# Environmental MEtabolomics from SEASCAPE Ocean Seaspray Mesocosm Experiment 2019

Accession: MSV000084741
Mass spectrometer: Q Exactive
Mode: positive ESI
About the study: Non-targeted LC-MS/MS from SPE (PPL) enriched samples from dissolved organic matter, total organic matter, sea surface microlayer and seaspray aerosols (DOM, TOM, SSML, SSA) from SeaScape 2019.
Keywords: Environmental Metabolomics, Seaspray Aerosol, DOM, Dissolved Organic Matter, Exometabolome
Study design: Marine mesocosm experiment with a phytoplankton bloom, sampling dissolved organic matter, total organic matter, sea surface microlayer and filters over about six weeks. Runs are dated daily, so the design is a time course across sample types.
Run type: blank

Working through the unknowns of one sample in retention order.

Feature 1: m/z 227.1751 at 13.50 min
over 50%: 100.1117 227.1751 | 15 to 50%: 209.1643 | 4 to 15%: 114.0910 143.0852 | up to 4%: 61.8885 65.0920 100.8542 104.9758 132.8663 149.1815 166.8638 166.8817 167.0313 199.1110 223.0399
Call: Ion C12H23N2O2+, likely [M+H]+ of C12H22N2O2; structure open. A better scan would help confirm this.
Peak assignments: 227.1751: precursor; 209.1643: C12H21N2O+ loss of H2O; 114.0910: C6H12NO+ loss of C6H11NO; 100.1117: C6H14N+ loss of C6H9NO2

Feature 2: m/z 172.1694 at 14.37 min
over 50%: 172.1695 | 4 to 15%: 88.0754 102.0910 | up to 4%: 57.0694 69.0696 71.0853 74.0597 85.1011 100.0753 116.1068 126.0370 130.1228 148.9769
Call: Likely Decanamide, CCCCCCCCCC(N)=O (C10H21NO, [M+H]+). Likely class: Fatty Acyls.
Peak assignments: 172.1695: precursor; 130.1228: C7H16NO+ loss of C3H6; 116.1068: C6H14NO+ loss of C4H8; 102.0910: C5H12NO+ loss of C5H10; 100.0753: C5H10NO+ loss of C5H12; 88.0754: C4H10NO+ loss of C6H12; 85.1011: C6H13+ loss of C4H9NO; 74.0597: C3H8NO+ loss of C7H14; 71.0853: C5H11+ loss of C5H11NO; 69.0696: C5H9+ loss of C5H13NO; 57.0694: C4H9+ loss of C6H13NO
Ranked candidates for C10H21NO [M+H]+: 73% Decanamide, CCCCCCCCCC(N)=O; 27% something else

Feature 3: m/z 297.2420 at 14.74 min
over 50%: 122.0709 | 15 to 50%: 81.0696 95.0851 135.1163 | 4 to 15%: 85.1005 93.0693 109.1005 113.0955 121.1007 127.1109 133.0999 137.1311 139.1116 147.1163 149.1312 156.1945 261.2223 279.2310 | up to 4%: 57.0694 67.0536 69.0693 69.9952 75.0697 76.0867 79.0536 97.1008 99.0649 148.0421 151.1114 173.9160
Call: Ion formula C18H33O3+; adduct and structure open.

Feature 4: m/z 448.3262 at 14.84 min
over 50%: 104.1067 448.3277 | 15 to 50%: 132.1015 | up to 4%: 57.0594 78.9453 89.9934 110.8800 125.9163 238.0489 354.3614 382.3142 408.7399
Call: Fragments with one fitting formula: 132.1015 C6H14NO2+, 104.1067 C5H14NO+. Commonly read as 104.1067 (choline), though other structures fit. Ranked ion formulas (unconfirmed): C23H46NO7+ (score 0.65, explains 55%).

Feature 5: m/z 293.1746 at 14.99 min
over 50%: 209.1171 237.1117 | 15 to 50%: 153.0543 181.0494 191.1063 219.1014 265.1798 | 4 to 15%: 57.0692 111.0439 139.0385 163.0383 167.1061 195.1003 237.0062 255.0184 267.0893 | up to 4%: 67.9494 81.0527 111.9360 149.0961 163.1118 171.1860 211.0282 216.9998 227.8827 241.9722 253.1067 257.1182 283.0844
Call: Ion C17H25O4+, likely [M+H]+ of C17H24O4; structure open.
Peak assignments: 265.1798: C16H25O3+ loss of CO; 237.1117: C13H17O4+ loss of C4H8; 219.1014: C13H15O3+ loss of C4H10O; 209.1171: C12H17O3+ loss of C5H8O; 191.1063: C12H15O2+ loss of C5H10O2; 181.0494: C9H9O4+ loss of C8H16; 167.1061: C10H15O2+ loss of C7H10O2; 163.0383: C9H7O3+ loss of C8H18O; 153.0543: C8H9O3+ loss of C9H16O; 139.0385: C7H7O3+ loss of C10H18O; 111.0439: C6H7O2+ loss of C11H18O2; 57.0692: C4H9+

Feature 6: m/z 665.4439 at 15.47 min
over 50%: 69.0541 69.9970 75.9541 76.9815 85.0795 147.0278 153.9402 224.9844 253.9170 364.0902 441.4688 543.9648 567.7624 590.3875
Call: Best ion formula, uncertain: C32H66NaO12+. Another ion of the same compound would help confirm this.

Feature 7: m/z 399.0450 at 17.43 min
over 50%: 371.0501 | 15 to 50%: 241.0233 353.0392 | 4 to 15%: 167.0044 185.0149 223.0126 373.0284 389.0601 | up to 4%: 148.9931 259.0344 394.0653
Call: Precursor loses CO to 371.0501, CH2O2 to 353.0392. Ranked ion formulas (unconfirmed): C14H17NaO10P+ (score 0.63, explains 82%); C10H15N4O11S+ (score 0.27, explains 88%). If right, neutral C14H17O10P, [M+Na]+. If C14H17NaO10P+: main product ions: 373.0284 C12H15NaO10P+, 371.0501 C13H17NaO9P+, 353.0392 C13H15NaO8P+, 241.0233 C8H11NaO5P+, 223.0126 C8H9NaO4P+.

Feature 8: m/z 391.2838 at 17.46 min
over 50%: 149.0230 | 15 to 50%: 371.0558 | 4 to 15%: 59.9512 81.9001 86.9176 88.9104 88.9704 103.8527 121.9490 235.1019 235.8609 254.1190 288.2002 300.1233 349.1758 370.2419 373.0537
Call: Ion C24H39O4+, likely [M+H]+ of C24H38O4; structure open. Likely class: Benzene and substituted derivatives.
Peak assignments: 149.0230: C8H5O3+
Ranked candidates for C24H38O4 [M+H]+: 5% Dioctyl Phthalate, CCCCCCCCOC(=O)c1ccccc1C(=O)OCCCCCCCC; 5% Diisooctyl phthalate, CC(C)CCCCCOC(=O)c1ccccc1C(=O)OCCCCCC(C)C; 4% Di-n-2-propylpentylphthalate, CCCC(CCC)COC(=O)c1ccccc1C(=O)OCC(CCC)CCC; 86% something else

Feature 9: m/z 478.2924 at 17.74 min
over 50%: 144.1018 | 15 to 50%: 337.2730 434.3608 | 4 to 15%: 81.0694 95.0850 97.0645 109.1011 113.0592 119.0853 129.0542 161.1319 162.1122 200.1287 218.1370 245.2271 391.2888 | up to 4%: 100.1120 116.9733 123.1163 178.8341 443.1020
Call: Best ion formula, uncertain: C23H45NO7P+. Likely class: Glycerophospholipids.
Peak assignments: 337.2730: C21H37O3+ loss of C2H8NO4P; 200.1287: C10H18NO3+; 162.1122: C7H16NO3+; 161.1319: C12H17+; 144.1018: C7H14NO2+; 129.0542: C6H9O3+; 119.0853: C9H11+; 113.0592: C6H9O2+; 109.1011: C8H13+; 97.0645: C6H9O+; 95.0850: C7H11+; 81.0694: C6H9+

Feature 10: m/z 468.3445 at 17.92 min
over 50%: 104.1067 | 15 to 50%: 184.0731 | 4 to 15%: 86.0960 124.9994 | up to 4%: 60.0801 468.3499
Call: Likely the lipid LPC O-15:0 (C23H50NO6P, [M+H]+).
Peak assignments: 468.3499: precursor; 184.0731: C5H15NO4P+; 124.9994: C2H6O4P+; 104.1067: C5H14NO+; 86.0960: C5H12N+

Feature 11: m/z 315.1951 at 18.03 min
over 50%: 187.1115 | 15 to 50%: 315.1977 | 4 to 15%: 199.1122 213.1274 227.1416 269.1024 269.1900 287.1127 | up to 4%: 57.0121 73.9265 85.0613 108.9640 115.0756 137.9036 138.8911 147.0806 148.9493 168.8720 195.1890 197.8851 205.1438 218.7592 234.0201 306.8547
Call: [M+H]+ of C20H26O3; best candidate, uncertain: CC(C)c1ccc2c(c1)C(=O)CC1C(C)(C(=O)O)CCCC21C. Likely class: Prenol lipids. A better scan would help confirm this.
Peak assignments: 315.1977: precursor; 269.1900: C19H25O+ loss of CH2O2; 213.1274: C15H17O+ loss of C5H10O2; 199.1122: C14H15O+ loss of C6H12O2; 187.1115: C13H15O+ loss of C7H12O2
Ranked candidates for C20H26O3 [M+H]+: 63% CC(C)c1ccc2c(c1)C(=O)CC1C(C)(C(=O)O)CCCC21C; 5% CC(C)c1ccc2c(c1)C(=O)CC1C(C)(C)CCCC21C(=O)O; 5% CC(C)c1ccc2c(c1)C(=O)CC1C(C)(OC=O)CCCC21C; 4% CC(C)c1ccc2c(c1)CC(=O)C1C(C)(C(=O)O)CCCC21C; 4% CC(C)c1ccc2c(c1)C(=O)CC1(C)C(C(=O)O)CCCC21C; 19% something else

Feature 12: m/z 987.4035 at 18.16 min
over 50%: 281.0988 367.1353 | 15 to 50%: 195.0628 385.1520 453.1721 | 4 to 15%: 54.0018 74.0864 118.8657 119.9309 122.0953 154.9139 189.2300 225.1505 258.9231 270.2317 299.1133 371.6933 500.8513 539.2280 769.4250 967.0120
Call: Ion C44H68NaO23+, likely [M+Na]+ of C44H68O23; structure open. Another ion of the same compound would help confirm this.
Peak assignments: 453.1721: C20H30NaO10+; 367.1353: C16H24NaO8+; 299.1133: C14H19O7+; 281.0988: C12H18NaO6+; 195.0628: C8H12NaO4+

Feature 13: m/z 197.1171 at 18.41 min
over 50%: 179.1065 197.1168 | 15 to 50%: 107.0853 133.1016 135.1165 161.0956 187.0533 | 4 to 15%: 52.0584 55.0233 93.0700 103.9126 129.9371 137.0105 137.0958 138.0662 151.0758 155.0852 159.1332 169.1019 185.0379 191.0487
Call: Tentatively Loliolide, CC1(C)CC(O)CC2(C)OC(=O)C=C12 or a related isomer (C11H16O3, [M+H]+).
Peak assignments: 197.1168: precursor; 179.1065: C11H15O2+ loss of H2O; 161.0956: C11H13O+ loss of 2 H2O; 151.0758: C9H11O2+ loss of C2H6O; 137.0958: C9H13O+ loss of C2H4O2; 135.1165: C10H15+ loss of CH2O3; 133.1016: C10H13+ loss of CH2O2 + H2O; 107.0853: C8H11+ loss of C3H6O3; 93.0700: C7H9+ loss of C4H8O3
Ranked candidates for C11H16O3 [M+H]+: 40% Loliolide, CC1(C)CC(O)CC2(C)OC(=O)C=C12; 60% something else

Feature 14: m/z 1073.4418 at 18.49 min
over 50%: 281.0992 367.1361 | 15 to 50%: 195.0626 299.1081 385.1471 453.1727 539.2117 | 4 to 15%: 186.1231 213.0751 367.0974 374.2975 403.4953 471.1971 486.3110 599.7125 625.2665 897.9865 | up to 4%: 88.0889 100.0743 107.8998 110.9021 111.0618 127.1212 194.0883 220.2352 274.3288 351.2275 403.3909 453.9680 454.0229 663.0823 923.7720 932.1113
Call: Ion C48H74NaO25+, likely [M+Na]+ of C48H74O25; structure open. Likely class: Carboxylic acids and derivatives. A better scan would help confirm this.
Peak assignments: 625.2665: C25H46NaO16+; 471.1971: C24H32NaO8+; 453.1727: C20H30NaO10+; 385.1471: C16H26NaO9+; 367.1361: C16H24NaO8+; 367.0974: C24H15O4+; 281.0992: C12H18NaO6+; 213.0751: C10H13O5+; 195.0626: C8H12NaO4+
Ranked candidates for C48H74O25 [M+Na]+: 18% CC(O)CC(=O)OC(C)CC(=O)OC(C)CC(=O)OC(C)CC(=O)OC(C)CC(=O)OC(C)CC(=O)OC(C)CC(=O)OC(C)CC(=O)OC(C)CC(=O)OC(C)CC(=O)OC(C)CC(=O)OC(C)CC(=O)O (in silico); 82% something else

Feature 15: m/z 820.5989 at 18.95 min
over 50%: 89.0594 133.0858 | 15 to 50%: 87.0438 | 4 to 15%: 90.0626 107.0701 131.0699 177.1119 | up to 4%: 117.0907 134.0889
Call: Tentatively CCCCCCCCCCCCOCCOCCOCCOCCOCCOCCOCCOCCOCCOCCOCCOCCOCCOCCO or a related isomer (C40H82O15, [M+NH4]+). Likely class: Organooxygen compounds.
Peak assignments: 177.1119: C8H17O4+; 133.0858: C6H13O3+; 131.0699: C6H11O3+; 107.0701: C4H11O3+; 89.0594: C4H9O2+; 87.0438: C4H7O2+
Ranked candidates for C40H82O15 [M+NH4]+: 54% CCCCCCCCCCCCOCCOCCOCCOCCOCCOCCOCCOCCOCCOCCOCCOCCOCCOCCO; 46% something else

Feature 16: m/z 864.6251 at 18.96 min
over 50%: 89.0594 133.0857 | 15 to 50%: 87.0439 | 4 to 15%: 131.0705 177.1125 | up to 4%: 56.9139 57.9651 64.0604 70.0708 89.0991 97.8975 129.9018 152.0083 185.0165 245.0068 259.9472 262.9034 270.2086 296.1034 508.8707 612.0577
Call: Tentatively CCCCCCCCCCCCOCCOCCOCCOCCOCCOCCOCCOCCOCCOCCOCCOCCOCCOCCOCCO or a related isomer (C42H86O16, [M+NH4]+).
Peak assignments: 177.1125: C8H17O4+; 133.0857: C6H13O3+; 131.0705: C6H11O3+; 89.0594: C4H9O2+; 87.0439: C4H7O2+
Ranked candidates for C42H86O16 [M+NH4]+: 50% CCCCCCCCCCCCOCCOCCOCCOCCOCCOCCOCCOCCOCCOCCOCCOCCOCCOCCOCCO; 50% something else
